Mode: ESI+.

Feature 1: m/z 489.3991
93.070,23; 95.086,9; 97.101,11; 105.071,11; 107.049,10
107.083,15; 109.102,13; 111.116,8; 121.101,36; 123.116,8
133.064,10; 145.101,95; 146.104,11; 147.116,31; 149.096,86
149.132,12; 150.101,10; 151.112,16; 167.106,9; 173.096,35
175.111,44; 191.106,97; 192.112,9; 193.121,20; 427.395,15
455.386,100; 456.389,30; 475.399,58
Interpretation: By mass alone: 111.116 C8H15+, 109.102 C8H13+, 97.101 C7H13+. No confident formula. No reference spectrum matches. RT 16.8 min.

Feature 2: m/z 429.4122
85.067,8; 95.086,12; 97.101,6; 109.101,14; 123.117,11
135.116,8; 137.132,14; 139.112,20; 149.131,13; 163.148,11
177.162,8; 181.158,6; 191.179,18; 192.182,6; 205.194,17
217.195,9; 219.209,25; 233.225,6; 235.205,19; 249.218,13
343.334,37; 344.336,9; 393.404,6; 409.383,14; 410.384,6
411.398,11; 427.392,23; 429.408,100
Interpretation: Tentative composition C30H53O+. Another ion of the same compound would help confirm this. RT 16.8 min.
Peaks: 429.408 precursor | 411.398 C30H51+ (loss of H2O) | 343.334 C25H43+ (loss of C5H10O) | 235.205 C16H27O+ | 233.225 C17H29+ | 219.209 C16H27+ | 217.195 C16H25+ | 205.194 C15H25+ | 191.179 C14H23+ | 181.158 C12H21O+ | 177.162 C13H21+ | 163.148 C12H19+ | 139.112 C9H15O+ | 137.132 C10H17+ | 135.116 C10H15+ | 109.101 C8H13+ | 97.101 C7H13+ | 95.086 C7H11+ | 85.067 C5H9O+

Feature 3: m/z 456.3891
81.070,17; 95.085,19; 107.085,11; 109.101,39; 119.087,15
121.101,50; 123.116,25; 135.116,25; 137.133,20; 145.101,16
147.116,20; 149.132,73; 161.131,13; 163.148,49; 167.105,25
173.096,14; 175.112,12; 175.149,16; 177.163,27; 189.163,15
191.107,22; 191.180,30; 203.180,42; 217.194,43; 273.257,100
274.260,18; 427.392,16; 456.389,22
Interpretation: Ion C30H50NO2+, likely [M+NH4]+ of C30H46O2; structure open. Likely class: Prenol lipids. RT 16.8 min.
Peaks: 456.389 precursor | 273.257 C20H33+ | 217.194 C16H25+ | 203.180 C15H23+ | 191.180 C14H23+ | 191.107 C12H15O2+ | 189.163 C14H21+ | 177.163 C13H21+ | 175.149 C13H19+ | 175.112 C12H15O+ | 173.096 C12H13O+ | 163.148 C12H19+ | 161.131 C12H17+ | 145.101 C11H13+ | 137.133 C10H17+ | 135.116 C10H15+ | 119.087 C9H11+ | 109.101 C8H13+ | 107.085 C8H11+ | 95.085 C7H11+ | 81.070 C6H9+

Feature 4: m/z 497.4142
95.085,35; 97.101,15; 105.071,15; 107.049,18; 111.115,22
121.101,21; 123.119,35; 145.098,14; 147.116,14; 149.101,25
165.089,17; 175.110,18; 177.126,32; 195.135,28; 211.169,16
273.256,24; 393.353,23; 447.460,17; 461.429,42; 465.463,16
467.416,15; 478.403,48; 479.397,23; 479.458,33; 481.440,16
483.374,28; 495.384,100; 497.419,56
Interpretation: Tentative composition C32H53N2O2+. Another ion of the same compound would help confirm this. RT 16.9 min.

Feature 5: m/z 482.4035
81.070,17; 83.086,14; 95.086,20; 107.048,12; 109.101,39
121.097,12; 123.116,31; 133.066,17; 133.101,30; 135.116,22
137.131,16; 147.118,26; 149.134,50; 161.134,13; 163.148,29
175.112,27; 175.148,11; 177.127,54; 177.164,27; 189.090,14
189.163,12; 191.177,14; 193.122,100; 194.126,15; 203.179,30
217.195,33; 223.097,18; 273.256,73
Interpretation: Ion C32H52NO2+, likely [M+NH4]+ of C32H48O2; structure open. RT 16.9 min.
Peaks: 273.256 C20H33+ | 217.195 C16H25+ | 203.179 C15H23+ | 193.122 C12H17O2+ | 191.177 C14H23+ | 189.163 C14H21+ | 189.090 C12H13O2+ | 177.164 C13H21+ | 177.127 C12H17O+ | 175.148 C13H19+ | 175.112 C12H15O+ | 163.148 C12H19+ | 161.134 C12H17+ | 137.131 C10H17+ | 135.116 C10H15+ | 133.101 C10H13+ | 133.066 C9H9O+ | 109.101 C8H13+ | 107.048 C7H7O+ | 95.086 C7H11+ | 83.086 C6H11+ | 81.070 C6H9+

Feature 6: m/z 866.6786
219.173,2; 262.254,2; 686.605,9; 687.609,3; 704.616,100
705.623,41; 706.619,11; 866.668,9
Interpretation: Tentatively the lipid HexCer 44:3;O5 (C50H93NO11, [M+H-H2O]+). RT 16.9 min.
Peaks: 866.668 precursor | 704.616 C44H82NO5+ | 686.605 C44H80NO4+

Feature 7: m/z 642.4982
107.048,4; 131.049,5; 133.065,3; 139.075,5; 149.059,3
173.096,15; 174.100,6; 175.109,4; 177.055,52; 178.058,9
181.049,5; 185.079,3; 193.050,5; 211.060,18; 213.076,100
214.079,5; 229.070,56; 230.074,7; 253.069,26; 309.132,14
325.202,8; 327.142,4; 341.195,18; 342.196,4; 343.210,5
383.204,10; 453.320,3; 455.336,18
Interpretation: Ion C36H68NO8+, likely [M+NH4]+ of C36H64O8; structure open. This scan alone may not settle the call. RT 17.0 min.
Peaks: 455.336 C26H47O6+ | 341.195 C18H29O6+ | 325.202 C18H29O5+ | 309.132 C16H21O6+ | 253.069 C12H13O6+ | 229.070 C10H13O6+ | 213.076 C10H13O5+ | 211.060 C10H11O5+ | 193.050 C10H9O4+ | 181.049 C9H9O4+ | 177.055 C10H9O3+ | 173.096 C12H13O+ | 139.075 C8H11O2+ | 131.049 C9H7O+ | 107.048 C7H7O+

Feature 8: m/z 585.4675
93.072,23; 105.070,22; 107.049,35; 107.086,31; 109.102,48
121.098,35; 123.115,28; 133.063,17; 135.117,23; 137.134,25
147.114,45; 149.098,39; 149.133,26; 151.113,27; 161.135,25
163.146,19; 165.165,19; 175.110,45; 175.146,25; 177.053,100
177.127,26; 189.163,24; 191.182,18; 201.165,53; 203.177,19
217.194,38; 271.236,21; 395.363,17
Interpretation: By mass alone: 165.165 C12H21+, 137.134 C10H17+, 109.102 C8H13+. No confident formula. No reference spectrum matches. RT 17.0 min.

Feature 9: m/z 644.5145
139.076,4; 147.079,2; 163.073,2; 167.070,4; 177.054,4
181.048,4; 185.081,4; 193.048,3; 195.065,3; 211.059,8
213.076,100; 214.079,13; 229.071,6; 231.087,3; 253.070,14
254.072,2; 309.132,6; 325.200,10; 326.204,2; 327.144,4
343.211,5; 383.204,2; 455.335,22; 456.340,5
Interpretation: Tentative composition C36H70NO8+. RT 17.0 min.
Peaks: 455.335 C26H47O6+ | 343.211 C18H31O6+ | 325.200 C18H29O5+ | 309.132 C16H21O6+ | 253.070 C12H13O6+ | 229.071 C10H13O6+ | 213.076 C10H13O5+ | 211.059 C10H11O5+

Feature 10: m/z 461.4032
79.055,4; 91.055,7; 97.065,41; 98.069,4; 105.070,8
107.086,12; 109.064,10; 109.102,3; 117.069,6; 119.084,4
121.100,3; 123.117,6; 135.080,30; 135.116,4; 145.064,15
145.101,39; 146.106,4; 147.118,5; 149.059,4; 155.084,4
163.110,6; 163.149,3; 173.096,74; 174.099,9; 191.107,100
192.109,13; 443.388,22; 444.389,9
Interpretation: Tentative composition C30H53O3+. This scan alone may not settle the call. RT 17.1 min.
Peaks: 443.388 C30H51O2+ (loss of H2O) | 191.107 C12H15O2+ | 173.096 C12H13O+ | 163.110 C11H15O+ | 145.101 C11H13+ | 145.064 C10H9O+ | 135.080 C9H11O+ | 117.069 C9H9+ | 109.064 C7H9O+ | 107.086 C8H11+ | 105.070 C8H9+ | 97.065 C6H9O+ | 91.055 C7H7+

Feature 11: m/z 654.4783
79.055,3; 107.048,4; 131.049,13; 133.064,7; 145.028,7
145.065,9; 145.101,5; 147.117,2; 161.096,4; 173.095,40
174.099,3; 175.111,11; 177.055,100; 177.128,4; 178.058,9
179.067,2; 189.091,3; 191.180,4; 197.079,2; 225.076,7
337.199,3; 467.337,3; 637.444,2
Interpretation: Ion C40H64NO6+, likely [M+NH4]+ of C40H60O6; structure open. RT 17.2 min.
Peaks: 225.076 C11H13O5+ | 191.180 C14H23+ | 177.128 C12H17O+ | 177.055 C10H9O3+ | 175.111 C12H15O+ | 173.095 C12H13O+ | 145.101 C11H13+ | 145.065 C10H9O+ | 145.028 C9H5O2+ | 133.064 C9H9O+ | 131.049 C9H7O+

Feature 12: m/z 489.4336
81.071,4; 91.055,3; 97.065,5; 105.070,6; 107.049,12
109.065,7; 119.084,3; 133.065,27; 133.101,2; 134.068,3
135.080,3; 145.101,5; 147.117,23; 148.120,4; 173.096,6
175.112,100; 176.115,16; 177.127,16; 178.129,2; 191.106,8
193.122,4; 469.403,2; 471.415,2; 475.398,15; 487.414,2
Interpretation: Tentative composition C32H57O3+. RT 17.2 min.
Peaks: 193.122 C12H17O2+ | 191.106 C12H15O2+ | 177.127 C12H17O+ | 175.112 C12H15O+ | 173.096 C12H13O+ | 145.101 C11H13+ | 133.065 C9H9O+ | 109.065 C7H9O+ | 107.049 C7H7O+ | 105.070 C8H9+ | 97.065 C6H9O+ | 81.071 C6H9+

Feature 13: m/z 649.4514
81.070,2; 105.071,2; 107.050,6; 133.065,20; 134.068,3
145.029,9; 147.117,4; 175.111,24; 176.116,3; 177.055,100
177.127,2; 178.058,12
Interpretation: Tentative composition C41H61O6+. RT 17.2 min.
Peaks: 177.055 C10H9O3+ | 175.111 C12H15O+ | 145.029 C9H5O2+ | 133.065 C9H9O+ | 107.050 C7H7O+

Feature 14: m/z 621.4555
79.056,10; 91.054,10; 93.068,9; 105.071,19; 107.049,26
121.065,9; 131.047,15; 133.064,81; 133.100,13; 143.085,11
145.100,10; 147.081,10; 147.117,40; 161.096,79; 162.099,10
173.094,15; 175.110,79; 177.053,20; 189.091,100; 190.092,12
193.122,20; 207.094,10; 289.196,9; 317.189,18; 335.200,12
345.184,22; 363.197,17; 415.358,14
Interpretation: By mass alone: 79.056 C6H7+. No confident formula. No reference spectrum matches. RT 17.2 min.

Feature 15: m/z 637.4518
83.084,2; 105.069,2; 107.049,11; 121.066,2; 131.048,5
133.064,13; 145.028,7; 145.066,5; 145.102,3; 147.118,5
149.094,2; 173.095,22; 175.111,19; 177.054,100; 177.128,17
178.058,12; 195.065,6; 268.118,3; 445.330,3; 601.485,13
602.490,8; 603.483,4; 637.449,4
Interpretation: Tentative composition C40H61O6+. RT 17.3 min.
Peaks: 637.449 precursor | 195.065 C10H11O4+ | 177.128 C12H17O+ | 177.054 C10H9O3+ | 175.111 C12H15O+ | 173.095 C12H13O+ | 145.066 C10H9O+ | 145.028 C9H5O2+ | 133.064 C9H9O+ | 131.048 C9H7O+ | 107.049 C7H7O+

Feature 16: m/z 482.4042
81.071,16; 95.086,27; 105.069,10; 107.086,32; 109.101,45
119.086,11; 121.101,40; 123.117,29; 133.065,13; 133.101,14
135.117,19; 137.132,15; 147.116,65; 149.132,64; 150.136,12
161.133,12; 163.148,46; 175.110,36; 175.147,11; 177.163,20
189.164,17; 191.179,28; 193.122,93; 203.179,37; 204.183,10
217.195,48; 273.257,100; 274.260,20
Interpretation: Ion C32H52NO2+, likely [M+NH4]+ of C32H48O2; structure open. RT 17.3 min.
Peaks: 273.257 C20H33+ | 217.195 C16H25+ | 203.179 C15H23+ | 193.122 C12H17O2+ | 191.179 C14H23+ | 189.164 C14H21+ | 177.163 C13H21+ | 175.147 C13H19+ | 175.110 C12H15O+ | 163.148 C12H19+ | 161.133 C12H17+ | 137.132 C10H17+ | 135.117 C10H15+ | 133.101 C10H13+ | 133.065 C9H9O+ | 119.086 C9H11+ | 109.101 C8H13+ | 107.086 C8H11+ | 105.069 C8H9+ | 95.086 C7H11+ | 81.071 C6H9+

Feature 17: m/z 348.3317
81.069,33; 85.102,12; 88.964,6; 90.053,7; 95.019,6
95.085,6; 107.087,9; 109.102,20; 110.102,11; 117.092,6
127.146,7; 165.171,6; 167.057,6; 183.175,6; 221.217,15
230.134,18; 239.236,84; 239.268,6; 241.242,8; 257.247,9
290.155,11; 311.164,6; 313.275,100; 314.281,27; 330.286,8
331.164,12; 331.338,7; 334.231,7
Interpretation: By mass alone: 127.146 C9H19+, 107.087 C8H11+, 90.053 C3H8NO2+, 85.102 C6H13+. No confident formula. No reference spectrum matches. RT 17.5 min.

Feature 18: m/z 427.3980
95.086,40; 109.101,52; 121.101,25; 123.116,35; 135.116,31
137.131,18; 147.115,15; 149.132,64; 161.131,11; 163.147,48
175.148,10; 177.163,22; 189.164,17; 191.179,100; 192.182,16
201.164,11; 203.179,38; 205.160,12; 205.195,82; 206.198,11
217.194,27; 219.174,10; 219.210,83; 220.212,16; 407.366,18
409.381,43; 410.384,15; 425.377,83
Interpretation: Ion C30H51O+, likely [M+H]+ of C30H50O; structure open. Likely class: Prenol lipids. RT 17.5 min.
Peaks: 409.381 C30H49+ (loss of H2O) | 219.210 C16H27+ | 219.174 C15H23O+ | 217.194 C16H25+ | 205.195 C15H25+ | 205.160 C14H21O+ | 203.179 C15H23+ | 201.164 C15H21+ | 191.179 C14H23+ | 189.164 C14H21+ | 177.163 C13H21+ | 175.148 C13H19+ | 163.147 C12H19+ | 161.131 C12H17+ | 137.131 C10H17+ | 135.116 C10H15+ | 109.101 C8H13+ | 95.086 C7H11+

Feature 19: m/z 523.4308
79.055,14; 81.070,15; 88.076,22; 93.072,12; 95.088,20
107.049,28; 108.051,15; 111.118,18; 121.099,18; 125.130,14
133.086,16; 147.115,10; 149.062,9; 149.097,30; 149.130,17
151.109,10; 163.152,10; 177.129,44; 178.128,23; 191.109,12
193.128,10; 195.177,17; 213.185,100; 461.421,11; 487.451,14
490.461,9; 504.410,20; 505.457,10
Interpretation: Losses from the precursor: HCl to 487.451. By mass alone: 111.118 C8H15+, 93.072 C7H9+, 88.076 C4H10NO+. No confident formula. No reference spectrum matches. RT 17.5 min.

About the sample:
Organism or sample type: Euphorbia hyssopifolia
Instrument: Maxis II q-TOF
Preparation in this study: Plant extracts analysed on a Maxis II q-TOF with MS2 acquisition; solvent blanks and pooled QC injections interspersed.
Material: stem
Title: Various plant parts
MassIVE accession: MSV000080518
